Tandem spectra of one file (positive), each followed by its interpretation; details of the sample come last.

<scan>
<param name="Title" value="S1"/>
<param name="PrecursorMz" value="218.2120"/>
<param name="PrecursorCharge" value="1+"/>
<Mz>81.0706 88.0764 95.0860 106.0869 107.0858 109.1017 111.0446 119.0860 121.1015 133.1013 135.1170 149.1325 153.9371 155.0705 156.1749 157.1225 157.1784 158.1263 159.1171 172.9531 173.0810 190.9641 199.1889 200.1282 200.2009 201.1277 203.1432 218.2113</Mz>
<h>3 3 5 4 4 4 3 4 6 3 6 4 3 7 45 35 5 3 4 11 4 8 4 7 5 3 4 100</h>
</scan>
Best ion formula, uncertain: C12H28NO2+. Observed at 3.2 min.

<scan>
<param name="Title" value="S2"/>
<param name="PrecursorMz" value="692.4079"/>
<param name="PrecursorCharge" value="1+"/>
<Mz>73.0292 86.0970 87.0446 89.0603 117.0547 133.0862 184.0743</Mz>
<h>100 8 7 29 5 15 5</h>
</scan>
Fragments with one fitting formula: 133.0862 C6H13O3+, 89.0603 C4H9O2+, 87.0446 C4H7O2+, 86.0970 C5H12N+, 73.0292 C3H5O2+. Often a marker: 89.0603 (polyethylene glycol unit); isomers are possible. Tentative formulas, best first: C30H62NO16+ 0.39. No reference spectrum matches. Observed at 3.2 min.

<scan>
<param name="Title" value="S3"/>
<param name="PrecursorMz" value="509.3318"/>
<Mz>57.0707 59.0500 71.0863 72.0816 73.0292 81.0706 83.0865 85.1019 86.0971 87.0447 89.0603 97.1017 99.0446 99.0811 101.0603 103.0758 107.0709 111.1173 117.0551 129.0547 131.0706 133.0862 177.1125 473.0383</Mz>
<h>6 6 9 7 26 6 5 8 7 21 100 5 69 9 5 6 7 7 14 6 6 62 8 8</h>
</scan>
Tentative formulas, best first: C25H49O10+ 0.77. If right, neutral C25H48O10, [M+H]+. Assuming C25H49O10+: assigned ions: 177.1125 C8H17O4+, 133.0862 C6H13O3+, 131.0706 C6H11O3+, 129.0547 C6H9O3+, 117.0551 C5H9O3+, 111.1173 C8H15+, 107.0709 C4H11O3+, 103.0758 C5H11O2+, 101.0603 C5H9O2+, 99.0811 C6H11O+, 99.0446 C5H7O2+, 97.1017 C7H13+, 89.0603 C4H9O2+, 87.0447 C4H7O2+, 85.1019 C6H13+, 83.0865 C6H11+, 81.0706 C6H9+, 73.0292 C3H5O2+, 71.0863 C5H11+, 59.0500 C3H7O+, 57.0707 C4H9+. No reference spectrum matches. Observed at 3.2 min.

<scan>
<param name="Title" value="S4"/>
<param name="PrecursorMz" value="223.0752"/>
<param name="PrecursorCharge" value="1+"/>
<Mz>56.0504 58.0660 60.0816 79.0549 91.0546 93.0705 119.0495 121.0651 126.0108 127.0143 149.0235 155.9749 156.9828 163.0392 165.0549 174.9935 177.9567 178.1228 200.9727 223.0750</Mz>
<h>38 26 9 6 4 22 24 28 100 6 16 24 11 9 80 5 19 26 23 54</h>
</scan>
Fragments with one fitting formula: 121.0651 C8H9O+, 93.0705 C7H9+, 79.0549 C6H7+, 60.0816 C3H10N+, 58.0660 C3H8N+. No formula scored well. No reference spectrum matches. Observed at 3.2 min.

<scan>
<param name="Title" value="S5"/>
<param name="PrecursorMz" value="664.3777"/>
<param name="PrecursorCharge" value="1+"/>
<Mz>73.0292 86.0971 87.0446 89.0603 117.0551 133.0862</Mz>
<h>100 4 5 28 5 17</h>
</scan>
Best ion formula, uncertain: C28H58NO16+. A better scan would help confirm this. Observed at 3.2 min.
Fragment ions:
73.0292 C3H5O2+
87.0446 C4H7O2+
89.0603 C4H9O2+
117.0551 C5H9O3+
133.0862 C6H13O3+
Candidates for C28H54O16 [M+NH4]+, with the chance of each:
O=C(O)CCOCCOCCOCCOCCOCCOCCOCCOCCOCCOCCOCCOCCC(=O)O: 0.13
O=COCCOCCOCCOCCOCCOCCOCCOCCOCCOCCOCCOCCOCCOC=O (in silico): 0.03
something else: 0.84

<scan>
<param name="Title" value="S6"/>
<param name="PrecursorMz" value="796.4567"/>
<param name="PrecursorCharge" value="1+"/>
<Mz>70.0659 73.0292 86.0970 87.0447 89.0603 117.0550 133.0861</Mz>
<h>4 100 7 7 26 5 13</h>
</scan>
Fragments with one fitting formula: 133.0861 C6H13O3+, 117.0550 C5H9O3+, 89.0603 C4H9O2+, 87.0447 C4H7O2+, 86.0970 C5H12N+, 73.0292 C3H5O2+. Often a marker: 89.0603 (polyethylene glycol unit); isomers are possible. No formula scored well. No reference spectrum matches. Observed at 3.2 min.

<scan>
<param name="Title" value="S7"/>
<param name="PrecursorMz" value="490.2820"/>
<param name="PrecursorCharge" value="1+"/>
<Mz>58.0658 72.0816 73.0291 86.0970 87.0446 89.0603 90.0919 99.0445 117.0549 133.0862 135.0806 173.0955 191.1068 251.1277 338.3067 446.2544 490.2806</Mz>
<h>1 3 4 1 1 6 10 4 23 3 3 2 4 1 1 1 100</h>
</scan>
Fragments with one fitting formula: 135.0806 C9H11O+, 133.0862 C6H13O3+, 117.0549 C5H9O3+, 99.0445 C5H7O2+, 90.0919 C4H12NO+, 89.0603 C4H9O2+, 87.0446 C4H7O2+, 86.0970 C5H12N+, 73.0291 C3H5O2+, 72.0816 C4H10N+, 58.0658 C3H8N+. Often a marker: 89.0603 (polyethylene glycol unit); isomers are possible. Tentative formulas, best first: C27H40NO7+ 0.20. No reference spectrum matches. Observed at 3.2 min.

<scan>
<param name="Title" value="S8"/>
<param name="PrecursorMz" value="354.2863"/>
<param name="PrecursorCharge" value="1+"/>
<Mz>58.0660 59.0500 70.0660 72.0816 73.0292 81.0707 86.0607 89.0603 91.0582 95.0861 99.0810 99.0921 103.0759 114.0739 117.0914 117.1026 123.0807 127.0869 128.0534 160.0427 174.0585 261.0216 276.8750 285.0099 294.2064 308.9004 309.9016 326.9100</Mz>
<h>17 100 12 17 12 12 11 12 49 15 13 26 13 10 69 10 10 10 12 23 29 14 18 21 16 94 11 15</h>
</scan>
Fragments with one fitting formula: 127.0869 C6H11N2O+, 123.0807 C8H11O+, 117.1026 C5H13N2O+, 117.0914 C6H13O2+, 103.0759 C5H11O2+, 99.0921 C5H11N2+, 99.0810 C6H11O+, 95.0861 C7H11+, 89.0603 C4H9O2+, 86.0607 C4H8NO+, 81.0707 C6H9+, 73.0292 C3H5O2+, 72.0816 C4H10N+, 70.0660 C4H8N+, 59.0500 C3H7O+. No formula scored well. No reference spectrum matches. Observed at 3.2 min.

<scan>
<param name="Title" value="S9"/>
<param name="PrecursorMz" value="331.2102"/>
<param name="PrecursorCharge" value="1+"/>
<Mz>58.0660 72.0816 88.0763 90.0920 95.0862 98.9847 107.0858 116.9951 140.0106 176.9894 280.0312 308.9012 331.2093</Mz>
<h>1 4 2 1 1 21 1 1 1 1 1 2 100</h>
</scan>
Best ion formula, uncertain: C15H32NaO6+. Another ion of the same compound would help confirm this. Observed at 3.3 min.
Fragment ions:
95.0862 C7H11+
107.0858 C8H11+
331.2093 C15H32NaO6+ precursor

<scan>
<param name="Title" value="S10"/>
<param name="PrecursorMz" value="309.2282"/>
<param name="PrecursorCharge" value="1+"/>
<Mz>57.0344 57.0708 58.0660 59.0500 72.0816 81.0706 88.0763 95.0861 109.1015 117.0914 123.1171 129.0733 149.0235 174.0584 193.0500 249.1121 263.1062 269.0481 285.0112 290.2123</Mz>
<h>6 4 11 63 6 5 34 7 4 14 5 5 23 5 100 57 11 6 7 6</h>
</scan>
Best ion formula, uncertain: C15H33O6+. A better scan would help confirm this. Much of the strong signal is not assigned to this ion. Observed at 3.3 min.

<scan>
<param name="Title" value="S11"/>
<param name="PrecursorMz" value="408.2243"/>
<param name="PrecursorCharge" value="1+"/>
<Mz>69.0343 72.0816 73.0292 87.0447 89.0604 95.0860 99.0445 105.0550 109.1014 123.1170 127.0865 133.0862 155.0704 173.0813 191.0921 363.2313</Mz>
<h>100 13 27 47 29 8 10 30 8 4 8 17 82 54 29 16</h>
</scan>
Likely formula C18H30O9 ([M+NH4]+, ion C18H34NO9+). A better scan would help confirm this. Observed at 3.3 min.
Fragment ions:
69.0343 C4H5O+
73.0292 C3H5O2+
87.0447 C4H7O2+
89.0604 C4H9O2+
95.0860 C7H11+
99.0445 C5H7O2+
105.0550 C4H9O3+
109.1014 C8H13+
123.1170 C9H15+
133.0862 C6H13O3+
155.0704 C8H11O3+
173.0813 C8H13O4+
191.0921 C8H15O5+
Candidates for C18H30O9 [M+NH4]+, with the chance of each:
CCOC(=O)CC(C)OC(=O)CC(C)OC(=O)CC(C)OC(=O)CC(C)O (in silico): 0.15
something else: 0.85

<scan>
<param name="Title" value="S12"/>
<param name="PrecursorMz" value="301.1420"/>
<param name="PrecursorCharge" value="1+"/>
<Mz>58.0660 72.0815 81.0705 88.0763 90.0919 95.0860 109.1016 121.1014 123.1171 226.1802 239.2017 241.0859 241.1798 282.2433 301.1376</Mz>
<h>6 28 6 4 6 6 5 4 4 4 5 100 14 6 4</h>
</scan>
Fragments with one fitting formula: 95.0860 C7H11+, 90.0919 C4H12NO+, 81.0705 C6H9+, 72.0815 C4H10N+. No formula scored well. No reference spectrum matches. Observed at 3.3 min.

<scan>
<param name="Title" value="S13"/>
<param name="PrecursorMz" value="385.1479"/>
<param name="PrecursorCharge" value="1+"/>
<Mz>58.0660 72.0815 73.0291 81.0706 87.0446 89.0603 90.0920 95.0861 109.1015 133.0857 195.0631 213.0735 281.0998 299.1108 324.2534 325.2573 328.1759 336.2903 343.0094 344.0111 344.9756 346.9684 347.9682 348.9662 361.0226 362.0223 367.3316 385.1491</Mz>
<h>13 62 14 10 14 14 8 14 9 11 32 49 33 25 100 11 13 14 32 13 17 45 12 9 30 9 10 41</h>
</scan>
Composition C16H26NaO9+; not identified further. A better scan would help confirm this. Much of the strong signal is not assigned to this ion. Observed at 3.3 min.

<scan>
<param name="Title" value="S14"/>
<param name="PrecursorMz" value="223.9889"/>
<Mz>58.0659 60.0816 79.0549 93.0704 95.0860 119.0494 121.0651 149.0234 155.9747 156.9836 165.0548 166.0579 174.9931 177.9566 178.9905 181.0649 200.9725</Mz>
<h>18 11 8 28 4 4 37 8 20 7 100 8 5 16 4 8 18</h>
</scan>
No formula scored well. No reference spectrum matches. Observed at 3.3 min.

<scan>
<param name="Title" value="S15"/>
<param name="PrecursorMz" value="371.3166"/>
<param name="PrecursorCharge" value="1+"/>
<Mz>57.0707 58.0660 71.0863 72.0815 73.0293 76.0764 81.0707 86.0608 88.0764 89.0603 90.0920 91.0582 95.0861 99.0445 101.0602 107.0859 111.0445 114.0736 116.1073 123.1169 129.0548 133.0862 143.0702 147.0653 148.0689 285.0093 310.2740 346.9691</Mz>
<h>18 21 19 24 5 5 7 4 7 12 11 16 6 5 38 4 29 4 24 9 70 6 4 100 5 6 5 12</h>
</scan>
[M+H]+ of C22H42O4; probably Di(2-ethylhexyl) adipate, CCCCC(CC)COC(=O)CCCCC(=O)OCC(CC)CCCC or a near isomer. Likely class: Fatty Acyls. Observed at 3.3 min.
Fragment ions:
57.0707 C4H9+
71.0863 C5H11+
73.0293 C3H5O2+
81.0707 C6H9+
95.0861 C7H11+
99.0445 C5H7O2+
101.0602 C5H9O2+
107.0859 C8H11+
111.0445 C6H7O2+
123.1169 C9H15+
129.0548 C6H9O3+
143.0702 C7H11O3+
147.0653 C6H11O4+
Candidates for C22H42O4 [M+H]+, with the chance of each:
Di(2-ethylhexyl) adipate, CCCCC(CC)COC(=O)CCCCC(=O)OCC(CC)CCCC: 0.41
something else: 0.59

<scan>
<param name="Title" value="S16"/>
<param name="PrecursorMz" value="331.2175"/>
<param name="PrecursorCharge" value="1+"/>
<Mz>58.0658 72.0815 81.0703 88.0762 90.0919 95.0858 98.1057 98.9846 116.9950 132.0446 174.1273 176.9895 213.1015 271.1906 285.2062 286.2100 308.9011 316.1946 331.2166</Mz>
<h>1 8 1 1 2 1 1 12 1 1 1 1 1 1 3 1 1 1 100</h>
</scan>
Fragments with one fitting formula: 95.0858 C7H11+, 90.0919 C4H12NO+, 88.0762 C4H10NO+, 72.0815 C4H10N+. No formula scored well. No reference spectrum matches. Observed at 3.3 min.

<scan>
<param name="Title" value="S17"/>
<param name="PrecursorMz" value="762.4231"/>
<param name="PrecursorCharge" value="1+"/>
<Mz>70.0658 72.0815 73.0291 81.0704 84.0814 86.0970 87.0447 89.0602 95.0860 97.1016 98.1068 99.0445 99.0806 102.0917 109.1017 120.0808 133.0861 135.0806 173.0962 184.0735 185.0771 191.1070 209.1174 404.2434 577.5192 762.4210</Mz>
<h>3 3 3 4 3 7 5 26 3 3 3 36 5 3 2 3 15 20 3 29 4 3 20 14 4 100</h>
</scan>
Fragments with one fitting formula: 135.0806 C9H11O+, 133.0861 C6H13O3+, 120.0808 C8H10N+, 102.0917 C5H12NO+, 99.0806 C6H11O+, 99.0445 C5H7O2+, 97.1016 C7H13+, 95.0860 C7H11+, 89.0602 C4H9O2+, 87.0447 C4H7O2+, 86.0970 C5H12N+, 84.0814 C5H10N+, 81.0704 C6H9+, 73.0291 C3H5O2+, 72.0815 C4H10N+, 70.0658 C4H8N+. Often a marker: 133.0861 (polyethylene glycol unit), 89.0602 (polyethylene glycol unit); isomers are possible. No formula scored well. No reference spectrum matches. Observed at 3.3 min.

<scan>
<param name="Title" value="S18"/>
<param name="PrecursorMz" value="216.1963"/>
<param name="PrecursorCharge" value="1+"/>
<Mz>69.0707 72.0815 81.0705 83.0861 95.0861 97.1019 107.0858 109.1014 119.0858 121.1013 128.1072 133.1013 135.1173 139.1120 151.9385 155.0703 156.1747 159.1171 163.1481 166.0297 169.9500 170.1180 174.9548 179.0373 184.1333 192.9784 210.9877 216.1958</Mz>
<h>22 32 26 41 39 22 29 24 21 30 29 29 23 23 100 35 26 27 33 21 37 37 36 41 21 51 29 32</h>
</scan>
Best ion formula, uncertain: C12H26NO2+. Observed at 3.4 min.

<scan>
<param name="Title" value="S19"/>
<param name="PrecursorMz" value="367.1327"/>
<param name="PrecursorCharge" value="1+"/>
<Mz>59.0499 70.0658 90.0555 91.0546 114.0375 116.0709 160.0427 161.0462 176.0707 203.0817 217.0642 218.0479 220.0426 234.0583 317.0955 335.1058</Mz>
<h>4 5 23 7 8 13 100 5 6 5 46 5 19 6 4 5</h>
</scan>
Likely COC(=O)C(NC(=O)Cc1ccccc1)C1NC(C(=O)O)C(C)(C)S1 (C17H22N2O5S, [M+H]+). Likely class: Carboxylic acids and derivatives. Observed at 3.4 min.
Fragment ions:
59.0499 C3H7O+
70.0658 C4H8N+
90.0555 C3H8NO2+
91.0546 C7H7+ benzyl/tropylium
114.0375 C5H8NS+
116.0709 C5H10NO2+
160.0427 C6H10NO2S+ (*C1NC(C(=O)O)C(C)(C)S1)
176.0707 C10H10NO2+ loss of C7H13NO3S
203.0817 C11H11N2O2+ loss of C6H12O3S
217.0642 C8H13N2O3S+ loss of C9H10O2
220.0426 C11H10NO2S+ loss of C6H13NO3
234.0583 C12H12NO2S+ loss of C5H11NO3
317.0955 C16H17N2O3S+ loss of CH6O2
335.1058 C16H19N2O4S+ loss of CH4O
Candidates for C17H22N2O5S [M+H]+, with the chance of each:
COC(=O)C(NC(=O)Cc1ccccc1)C1NC(C(=O)O)C(C)(C)S1: 0.71
something else: 0.29

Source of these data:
Organism or sample type: Mus musculus
Instrument: Q Exactive Plus
Strain: Neuro-2a
Material: cells
Treatment: acetamiprid
Dataset: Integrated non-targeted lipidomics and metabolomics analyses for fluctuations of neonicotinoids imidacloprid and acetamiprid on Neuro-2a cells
